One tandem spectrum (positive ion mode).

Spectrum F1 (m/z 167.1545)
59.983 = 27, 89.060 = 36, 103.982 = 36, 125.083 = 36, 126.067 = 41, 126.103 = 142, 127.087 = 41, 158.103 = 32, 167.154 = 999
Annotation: Ion formula probably C10H19N2+. Retention 408 s.

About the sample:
Source: Staphylococcus aureus
Instrument: Q Exactive
Preparation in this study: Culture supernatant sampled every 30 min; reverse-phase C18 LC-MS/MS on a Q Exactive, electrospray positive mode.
Strain: USA300
Medium: cation-adjusted Mueller-Hinton broth
Material: culture supernatant
Method: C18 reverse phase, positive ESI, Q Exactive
Time: 150 min
Title: U01 Staphylococcus Aureus USA300 Orbitrap Tandem MS
